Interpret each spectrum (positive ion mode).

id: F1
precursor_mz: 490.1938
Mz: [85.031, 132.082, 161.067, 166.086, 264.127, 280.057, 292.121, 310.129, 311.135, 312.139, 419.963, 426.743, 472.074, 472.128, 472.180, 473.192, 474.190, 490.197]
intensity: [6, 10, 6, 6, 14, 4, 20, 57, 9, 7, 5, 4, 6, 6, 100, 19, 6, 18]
Ion formula probably C21H32NO12+. A better scan would help confirm this. tR 81 s.

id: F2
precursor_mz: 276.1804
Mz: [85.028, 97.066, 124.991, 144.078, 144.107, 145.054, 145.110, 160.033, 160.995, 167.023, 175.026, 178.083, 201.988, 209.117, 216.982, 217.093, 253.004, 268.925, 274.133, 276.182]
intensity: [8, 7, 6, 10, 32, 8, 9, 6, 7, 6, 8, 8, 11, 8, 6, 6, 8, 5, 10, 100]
Fragments with one fitting formula: 97.066 C6H9O+, 85.028 C4H5O2+. tR 81 s.

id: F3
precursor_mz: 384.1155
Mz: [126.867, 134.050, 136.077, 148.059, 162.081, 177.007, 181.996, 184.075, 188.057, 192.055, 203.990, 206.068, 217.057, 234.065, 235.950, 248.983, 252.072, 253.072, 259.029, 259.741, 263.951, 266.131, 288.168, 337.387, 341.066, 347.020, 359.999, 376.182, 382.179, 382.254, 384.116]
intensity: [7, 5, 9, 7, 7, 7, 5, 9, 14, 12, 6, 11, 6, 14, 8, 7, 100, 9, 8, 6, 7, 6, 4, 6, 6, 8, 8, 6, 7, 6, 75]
label: [null, null, "C8H10NO+", null, null, null, null, null, null, "C9H8N2O3+•", "C4H2N3O7+", "C8H8N5O2+", "C6H9N4O5+", "C11H10N2O4+•", null, null, null, null, null, null, null, null, null, null, null, null, null, null, null, null, "C14H18N5O8+ (precursor)"]
Tentatively S-N6-succinyladenosine, O=C(O)CC(Nc1ncnc2c1ncn2C1OC(CO)C(O)C1O)C(=O)O (C14H17N5O8, [M+H]+). Class: Purine nucleosides. tR 91 s.
Chance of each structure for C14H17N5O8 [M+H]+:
S-N6-succinyladenosine, O=C(O)CC(Nc1ncnc2c1ncn2C1OC(CO)C(O)C1O)C(=O)O 63%
O=C(O)CN(CC(=O)O)c1ncnc2c1ncn2C1OC(CO)C(O)C1O 3%
other 34%

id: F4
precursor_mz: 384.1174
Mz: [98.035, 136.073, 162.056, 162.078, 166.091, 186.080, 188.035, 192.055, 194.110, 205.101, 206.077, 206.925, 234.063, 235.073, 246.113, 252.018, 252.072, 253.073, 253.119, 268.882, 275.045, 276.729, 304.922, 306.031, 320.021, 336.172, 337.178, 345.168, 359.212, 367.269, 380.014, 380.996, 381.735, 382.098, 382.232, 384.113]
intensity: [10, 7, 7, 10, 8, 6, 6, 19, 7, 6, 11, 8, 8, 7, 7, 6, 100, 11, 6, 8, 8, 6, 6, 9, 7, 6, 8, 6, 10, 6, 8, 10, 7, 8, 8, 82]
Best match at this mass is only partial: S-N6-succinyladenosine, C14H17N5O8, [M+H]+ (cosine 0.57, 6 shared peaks). Fragments with one fitting formula: 98.035 C3H4N3O+. tR 95 s.

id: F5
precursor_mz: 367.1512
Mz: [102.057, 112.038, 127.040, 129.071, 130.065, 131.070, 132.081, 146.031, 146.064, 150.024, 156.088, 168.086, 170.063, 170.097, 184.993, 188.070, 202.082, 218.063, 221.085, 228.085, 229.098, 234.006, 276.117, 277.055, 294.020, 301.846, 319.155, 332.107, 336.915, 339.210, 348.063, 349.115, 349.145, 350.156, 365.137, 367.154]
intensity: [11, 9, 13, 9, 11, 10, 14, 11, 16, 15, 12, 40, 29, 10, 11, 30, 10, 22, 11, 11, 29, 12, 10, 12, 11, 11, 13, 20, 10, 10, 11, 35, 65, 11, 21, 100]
Ion formula C17H23N2O7+; adduct and structure open. A better scan would help confirm this. tR 97 s.

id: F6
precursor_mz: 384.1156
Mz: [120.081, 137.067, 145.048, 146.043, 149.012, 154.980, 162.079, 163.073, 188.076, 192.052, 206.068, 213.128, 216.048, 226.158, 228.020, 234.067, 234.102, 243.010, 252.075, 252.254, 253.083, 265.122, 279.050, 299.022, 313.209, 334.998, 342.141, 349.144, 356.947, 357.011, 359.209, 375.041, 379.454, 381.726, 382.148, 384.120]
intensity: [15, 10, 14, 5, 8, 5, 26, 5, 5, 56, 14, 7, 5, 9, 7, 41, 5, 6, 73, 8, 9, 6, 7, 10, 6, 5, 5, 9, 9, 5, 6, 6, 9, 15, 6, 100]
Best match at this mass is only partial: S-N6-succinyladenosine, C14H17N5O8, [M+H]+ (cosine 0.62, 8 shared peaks). Precursor loses C5H8O4 to 252.075. Fragments with one fitting formula: 120.081 C8H10N+. Commonly read as 120.081 (phenylalanine immonium), though other structures fit. tR 97 s.

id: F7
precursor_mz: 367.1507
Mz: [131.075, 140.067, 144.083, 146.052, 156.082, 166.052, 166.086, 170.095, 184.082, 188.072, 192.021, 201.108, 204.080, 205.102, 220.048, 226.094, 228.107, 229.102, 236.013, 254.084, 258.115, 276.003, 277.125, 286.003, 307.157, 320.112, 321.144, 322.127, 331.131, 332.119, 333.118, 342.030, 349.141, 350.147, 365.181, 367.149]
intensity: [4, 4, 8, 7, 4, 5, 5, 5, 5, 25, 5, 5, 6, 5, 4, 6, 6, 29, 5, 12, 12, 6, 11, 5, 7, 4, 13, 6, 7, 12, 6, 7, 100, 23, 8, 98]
label: [null, null, null, null, null, "C8H8NO3+", "C9H12NO2+", null, "C5H14NO6+", "C11H10NO2+", null, null, "C15H10N+", "C16H13+", null, "C7H16NO7+", "C7H18NO7+", null, null, null, null, null, null, null, null, "C16H18NO6+ loss of CH5NO", "C16H21N2O5+ loss of CH2O2", null, "C17H19N2O5+ loss of 2 H2O", null, null, null, "C17H21N2O6+ loss of H2O", null, null, "C17H23N2O7+ (precursor)"]
Likely formula C17H22N2O7 ([M+H]+, ion C17H23N2O7+). A better scan would help confirm this. tR 119 s.

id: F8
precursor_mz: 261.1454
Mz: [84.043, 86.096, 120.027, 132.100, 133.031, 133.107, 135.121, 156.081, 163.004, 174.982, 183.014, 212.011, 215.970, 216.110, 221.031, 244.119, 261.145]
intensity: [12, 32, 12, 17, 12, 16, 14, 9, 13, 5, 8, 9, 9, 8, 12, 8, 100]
Likely formula C11H20N2O5 ([M+H]+, ion C11H21N2O5+). tR 123 s.

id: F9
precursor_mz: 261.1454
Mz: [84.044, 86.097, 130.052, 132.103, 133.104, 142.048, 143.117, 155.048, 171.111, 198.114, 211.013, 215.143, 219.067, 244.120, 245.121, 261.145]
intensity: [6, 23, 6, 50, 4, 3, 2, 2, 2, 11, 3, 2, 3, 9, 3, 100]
label: ["C4H6NO+", "C5H12N+", "C8H6N2+•", "C6H14NO2+", null, null, null, null, null, "C10H16NO3+ loss of CH5NO2", null, null, null, "C11H18NO5+ loss of NH3", null, "C11H21N2O5+ (precursor)"]
Tentatively 2-[[(4S)-4-amino-4-carboxybutanoyl]amino]hexanoic acid, CCCCC(NC(=O)CCC(N)C(=O)O)C(=O)O or a related isomer (C11H20N2O5, [M+H]+). Class: Carboxylic acids and derivatives. tR 138 s.
Chance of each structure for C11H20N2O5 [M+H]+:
gamma-Glutamylleucine, CC(C)CC(NC(=O)CCC(N)C(=O)O)C(=O)O 30%
gamma-Glu-Ile, CCC(C)C(NC(=O)CCC(N)C(=O)O)C(=O)O 15%
2-[[(4S)-4-amino-4-carboxybutanoyl]amino]hexanoic acid, CCCCC(NC(=O)CCC(N)C(=O)O)C(=O)O 8%
other 47%

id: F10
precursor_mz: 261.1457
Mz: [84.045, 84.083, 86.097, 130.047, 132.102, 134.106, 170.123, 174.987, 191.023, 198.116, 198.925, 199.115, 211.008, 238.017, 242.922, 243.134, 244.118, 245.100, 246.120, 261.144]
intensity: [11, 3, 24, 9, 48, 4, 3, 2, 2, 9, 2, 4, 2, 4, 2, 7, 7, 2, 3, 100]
label: ["C4H6NO+", null, "C5H12N+", null, "C6H14NO2+", null, null, null, null, null, null, null, null, null, null, "C11H19N2O4+ loss of H2O", "C11H18NO5+ loss of NH3", null, null, "C11H21N2O5+ (precursor)"]
Likely formula C11H20N2O5 ([M+H]+, ion C11H21N2O5+). Class: Carboxylic acids and derivatives. A better scan would help confirm this. tR 139 s.
Chance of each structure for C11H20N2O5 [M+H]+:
gamma-Glu-Ile, CCC(C)C(NC(=O)CCC(N)C(=O)O)C(=O)O 30%
gamma-Glutamylleucine, CC(C)CC(NC(=O)CCC(N)C(=O)O)C(=O)O 30%
2-[[(4S)-4-amino-4-carboxybutanoyl]amino]hexanoic acid, CCCCC(NC(=O)CCC(N)C(=O)O)C(=O)O 7%
other 33%

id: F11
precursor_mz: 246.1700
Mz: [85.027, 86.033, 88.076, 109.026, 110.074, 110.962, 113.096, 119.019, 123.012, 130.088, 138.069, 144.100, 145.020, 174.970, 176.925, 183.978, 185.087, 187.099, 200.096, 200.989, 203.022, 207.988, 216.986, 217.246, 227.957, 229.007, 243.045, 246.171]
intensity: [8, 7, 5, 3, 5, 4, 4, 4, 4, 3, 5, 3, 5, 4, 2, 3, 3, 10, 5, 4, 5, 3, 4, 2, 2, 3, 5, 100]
Ion formula probably C12H24NO4+. tR 154 s.

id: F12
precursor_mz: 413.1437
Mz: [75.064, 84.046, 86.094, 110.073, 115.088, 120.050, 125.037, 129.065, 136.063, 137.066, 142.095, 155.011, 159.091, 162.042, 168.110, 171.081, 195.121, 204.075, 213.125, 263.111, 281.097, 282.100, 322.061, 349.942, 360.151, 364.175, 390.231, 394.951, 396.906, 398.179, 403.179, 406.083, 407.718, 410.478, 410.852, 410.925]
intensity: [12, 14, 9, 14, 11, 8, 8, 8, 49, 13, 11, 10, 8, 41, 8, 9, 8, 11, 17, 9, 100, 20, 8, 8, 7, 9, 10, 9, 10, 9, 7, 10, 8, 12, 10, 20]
label: [null, "C4H6NO+", null, null, "C5H11N2O+", null, null, null, "C5H6N5+", null, null, null, "C10H11N2+", "C6H4N5O+", null, null, null, null, "C10H17N2O3+", "C7H15N6O5+", null, null, null, null, null, null, null, null, null, null, null, null, null, null, null, null]
Tentatively N6-Threonylcarbamoyladenosine, CC(O)C(NC(=O)Nc1ncnc2c1ncn2C1OC(CO)C(O)C1O)C(=O)O (C15H20N6O8, [M+H]+). Class: Purine nucleosides. tR 193 s.
Chance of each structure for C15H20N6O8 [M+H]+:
N6-Threonylcarbamoyladenosine, CC(O)C(NC(=O)Nc1ncnc2c1ncn2C1OC(CO)C(O)C1O)C(=O)O 51%
other 49%

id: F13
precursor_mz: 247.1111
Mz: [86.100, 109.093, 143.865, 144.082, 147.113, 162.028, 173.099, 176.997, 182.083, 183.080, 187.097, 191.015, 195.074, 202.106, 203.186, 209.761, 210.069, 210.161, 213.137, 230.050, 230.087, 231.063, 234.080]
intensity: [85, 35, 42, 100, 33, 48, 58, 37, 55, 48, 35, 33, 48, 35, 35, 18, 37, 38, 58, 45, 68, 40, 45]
Fragments with one fitting formula: 147.113 C6H15N2O2+, 144.082 C10H10N+. tR 218 s.

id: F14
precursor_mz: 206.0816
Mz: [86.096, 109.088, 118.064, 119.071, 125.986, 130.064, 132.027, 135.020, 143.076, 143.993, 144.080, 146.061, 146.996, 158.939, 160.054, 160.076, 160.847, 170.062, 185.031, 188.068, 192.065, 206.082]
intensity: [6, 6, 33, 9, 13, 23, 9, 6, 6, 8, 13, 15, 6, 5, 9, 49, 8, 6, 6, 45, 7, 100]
[M+H]+ of C11H11NO3; probably Indolelactic acid, O=C(O)C(O)Cc1c[nH]c2ccccc12 or a near isomer. tR 232 s.

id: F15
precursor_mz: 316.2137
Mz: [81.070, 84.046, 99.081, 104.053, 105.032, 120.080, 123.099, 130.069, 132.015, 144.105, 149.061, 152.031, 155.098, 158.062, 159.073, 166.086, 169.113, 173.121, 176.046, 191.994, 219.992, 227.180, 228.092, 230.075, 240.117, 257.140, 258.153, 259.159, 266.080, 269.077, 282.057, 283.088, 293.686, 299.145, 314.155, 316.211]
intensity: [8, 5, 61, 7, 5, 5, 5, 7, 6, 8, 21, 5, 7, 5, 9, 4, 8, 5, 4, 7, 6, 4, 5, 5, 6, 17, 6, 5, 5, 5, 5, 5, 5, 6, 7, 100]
Ion formula probably C16H30NO5+. A better scan would help confirm this. tR 239 s.

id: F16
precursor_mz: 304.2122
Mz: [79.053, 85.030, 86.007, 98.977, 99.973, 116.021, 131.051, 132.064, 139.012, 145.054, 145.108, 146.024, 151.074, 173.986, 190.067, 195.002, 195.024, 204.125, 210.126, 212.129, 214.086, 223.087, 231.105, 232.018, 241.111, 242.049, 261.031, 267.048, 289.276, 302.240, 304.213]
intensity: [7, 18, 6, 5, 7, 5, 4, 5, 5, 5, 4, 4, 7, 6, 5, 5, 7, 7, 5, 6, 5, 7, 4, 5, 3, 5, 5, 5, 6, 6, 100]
Ion formula C15H30NO5+; adduct and structure open. A better scan would help confirm this. tR 244 s.

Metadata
Species: Mus musculus
MS platform: maXis
Treatment: saline, Streptococcus
Material: placenta
Title: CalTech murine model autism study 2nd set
